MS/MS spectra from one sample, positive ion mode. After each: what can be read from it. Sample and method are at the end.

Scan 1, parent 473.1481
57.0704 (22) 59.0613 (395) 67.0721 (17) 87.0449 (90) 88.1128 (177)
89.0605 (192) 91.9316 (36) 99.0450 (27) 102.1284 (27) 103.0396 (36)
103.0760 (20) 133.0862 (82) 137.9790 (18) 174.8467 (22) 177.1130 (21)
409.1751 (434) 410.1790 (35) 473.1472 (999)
By mass alone: 103.0396 C4H7O3+, 102.1284 C6H16N+, 89.0605 C4H9O2+, 88.1128 C5H14N+, 87.0449 C4H7O2+, 59.0613 C2H7N2+, 57.0704 C4H9+. Often a marker: 89.0605 (polyethylene glycol unit); isomers are possible. RT = 1.8 min

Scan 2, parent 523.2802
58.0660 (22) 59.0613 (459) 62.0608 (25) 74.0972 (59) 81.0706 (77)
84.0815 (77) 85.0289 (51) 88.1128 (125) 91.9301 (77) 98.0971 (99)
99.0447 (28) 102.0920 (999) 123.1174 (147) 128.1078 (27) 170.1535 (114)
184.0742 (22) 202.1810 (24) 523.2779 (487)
By mass alone: 123.1174 C9H15+, 98.0971 C6H12N+, 88.1128 C5H14N+, 85.0289 C4H5O2+, 84.0815 C5H10N+, 81.0706 C6H9+, 74.0972 C4H12N+, 59.0613 C2H7N2+. Formula candidates: C30H39N2O6+ 0.09. RT = 1.8 min

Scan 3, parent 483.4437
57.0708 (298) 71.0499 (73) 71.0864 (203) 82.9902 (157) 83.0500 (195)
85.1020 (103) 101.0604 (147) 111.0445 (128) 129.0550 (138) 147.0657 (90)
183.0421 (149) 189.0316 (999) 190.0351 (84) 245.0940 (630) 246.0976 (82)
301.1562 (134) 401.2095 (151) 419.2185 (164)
Best ion formula, uncertain: C30H59O4+. RT = 1.7 min

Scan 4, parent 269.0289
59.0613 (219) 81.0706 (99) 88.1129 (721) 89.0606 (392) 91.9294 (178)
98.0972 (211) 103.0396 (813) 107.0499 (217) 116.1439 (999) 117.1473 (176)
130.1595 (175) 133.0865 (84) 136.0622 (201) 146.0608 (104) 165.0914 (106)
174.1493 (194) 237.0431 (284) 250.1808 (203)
By mass alone: 103.0396 C4H7O3+, 59.0613 C2H7N2+. RT = 1.8 min

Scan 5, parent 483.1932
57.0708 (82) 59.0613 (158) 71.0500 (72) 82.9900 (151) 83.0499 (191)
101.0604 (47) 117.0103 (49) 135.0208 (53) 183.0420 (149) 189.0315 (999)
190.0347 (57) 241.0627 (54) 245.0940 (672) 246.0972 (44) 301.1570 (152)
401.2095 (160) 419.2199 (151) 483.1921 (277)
Likely metal adduct ion. (p = 0.58). RT = 1.8 min

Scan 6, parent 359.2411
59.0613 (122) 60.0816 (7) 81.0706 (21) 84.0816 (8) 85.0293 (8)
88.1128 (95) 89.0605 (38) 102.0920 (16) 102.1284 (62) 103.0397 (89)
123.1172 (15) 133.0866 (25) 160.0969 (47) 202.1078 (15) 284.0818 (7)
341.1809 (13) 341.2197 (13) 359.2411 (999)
The ion is C17H36NaO6+. This ion alone may not settle the call. RT = 1.8 min

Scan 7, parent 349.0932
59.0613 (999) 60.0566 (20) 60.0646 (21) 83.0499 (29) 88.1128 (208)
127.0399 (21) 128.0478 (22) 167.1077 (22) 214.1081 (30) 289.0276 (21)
By mass alone: 88.1128 C5H14N+, 59.0613 C2H7N2+. RT = 1.8 min

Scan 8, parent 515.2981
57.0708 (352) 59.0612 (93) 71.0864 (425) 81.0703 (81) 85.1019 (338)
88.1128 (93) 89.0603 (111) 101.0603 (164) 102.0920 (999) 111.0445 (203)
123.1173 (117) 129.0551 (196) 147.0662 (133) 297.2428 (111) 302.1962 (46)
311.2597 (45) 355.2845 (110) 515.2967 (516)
By mass alone: 123.1173 C9H15+, 89.0603 C4H9O2+, 88.1128 C5H14N+, 85.1019 C6H13+, 81.0703 C6H9+, 71.0864 C5H11+, 59.0612 C2H7N2+, 57.0708 C4H9+. RT = 1.8 min

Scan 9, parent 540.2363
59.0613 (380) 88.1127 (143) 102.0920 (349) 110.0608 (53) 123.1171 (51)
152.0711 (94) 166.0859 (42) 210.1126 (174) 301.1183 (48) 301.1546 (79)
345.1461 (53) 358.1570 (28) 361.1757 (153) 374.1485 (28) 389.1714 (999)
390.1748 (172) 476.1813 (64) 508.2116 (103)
Losses from the precursor: CH4O to 508.2116. By mass alone: 123.1171 C9H15+, 88.1127 C5H14N+, 59.0613 C2H7N2+. RT = 1.8 min

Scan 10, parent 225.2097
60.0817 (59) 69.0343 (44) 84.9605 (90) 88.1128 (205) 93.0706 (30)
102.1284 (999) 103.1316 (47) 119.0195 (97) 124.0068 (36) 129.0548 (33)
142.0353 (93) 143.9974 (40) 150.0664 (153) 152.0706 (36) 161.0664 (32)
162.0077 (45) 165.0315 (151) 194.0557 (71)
By mass alone: 102.1284 C6H16N+, 88.1128 C5H14N+, 60.0817 C3H10N+. RT = 1.8 min

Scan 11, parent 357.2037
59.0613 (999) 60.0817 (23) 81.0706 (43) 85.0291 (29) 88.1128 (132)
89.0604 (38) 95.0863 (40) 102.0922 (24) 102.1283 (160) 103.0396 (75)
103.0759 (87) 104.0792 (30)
Best ion formula, uncertain: C22H29O4+. This ion alone may not settle the call. Some main peaks are unassigned, so the spectrum may be mixed. RT = 1.8 min

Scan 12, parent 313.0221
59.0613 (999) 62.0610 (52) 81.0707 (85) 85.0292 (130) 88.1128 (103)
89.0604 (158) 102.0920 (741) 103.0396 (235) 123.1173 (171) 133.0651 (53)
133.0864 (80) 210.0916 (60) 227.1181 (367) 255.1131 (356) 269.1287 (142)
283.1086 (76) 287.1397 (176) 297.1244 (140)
By mass alone: 103.0396 C4H7O3+, 89.0604 C4H9O2+, 88.1128 C5H14N+, 85.0292 C4H5O2+, 81.0707 C6H9+, 62.0610 C2H8NO+, 59.0613 C2H7N2+. Often a marker: 89.0604 (polyethylene glycol unit); isomers are possible. RT = 1.8 min

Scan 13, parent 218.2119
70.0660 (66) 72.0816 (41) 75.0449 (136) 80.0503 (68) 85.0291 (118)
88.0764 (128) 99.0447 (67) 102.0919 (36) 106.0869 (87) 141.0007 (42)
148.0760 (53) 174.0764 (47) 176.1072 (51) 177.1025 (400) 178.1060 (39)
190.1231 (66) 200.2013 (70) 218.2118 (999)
Ion C12H28NO2+, likely [M+H]+ of C12H27NO2; structure open. RT = 1.8 min

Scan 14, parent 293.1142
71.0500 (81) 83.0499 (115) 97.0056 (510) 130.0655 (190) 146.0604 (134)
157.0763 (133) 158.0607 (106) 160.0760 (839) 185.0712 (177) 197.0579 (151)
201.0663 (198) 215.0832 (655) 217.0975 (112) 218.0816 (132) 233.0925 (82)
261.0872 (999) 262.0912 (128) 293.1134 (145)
Likely calcium adduct ion: CaC11H22N2O3Na+. (p = 0.67). RT = 1.8 min

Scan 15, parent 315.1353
59.0613 (999)[C2H7N2+] 85.0291 (772)[C4H5O2+] 88.1127 (69) 102.0920 (353)[C5H12NO+] 103.0396 (74)[C4H7O3+]
123.1173 (86)[C9H15+ (C8H4N2O4 lost)] 135.0806 (97)[C9H11O+ (C8H8N2O3 lost)] 210.0919 (87)[C14H12NO+ (C3H7NO3 lost)] 212.0938 (72)[C10H14NO4+ (C7H5N lost)] 227.1181 (540)[C14H15N2O+ (C3H4O3 lost)]
241.0971 (89)[C14H13N2O2+ (C3H6O2 lost)] 253.1338 (66)[C16H17N2O+ (CH2O3 lost)] 255.1130 (509)[C15H15N2O2+ (C2H4O2 lost)] 269.1287 (202)[C16H17N2O2+ (CH2O2 lost)] 283.1083 (114)[C16H15N2O3+ (CH4O lost)]
287.1395 (278)[C16H19N2O3+ (CO lost)] 297.1239 (202)[C17H17N2O3+ (H2O lost)] 315.1343 (182)[C17H19N2O4+ precursor]
Ion C17H19N2O4+, likely [M+H]+ of C17H18N2O4; structure open. (p = 0.80). RT = 1.8 min

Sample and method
Sample origin: Homo sapiens
Mass spectrometer: Q-Exactive
Preparation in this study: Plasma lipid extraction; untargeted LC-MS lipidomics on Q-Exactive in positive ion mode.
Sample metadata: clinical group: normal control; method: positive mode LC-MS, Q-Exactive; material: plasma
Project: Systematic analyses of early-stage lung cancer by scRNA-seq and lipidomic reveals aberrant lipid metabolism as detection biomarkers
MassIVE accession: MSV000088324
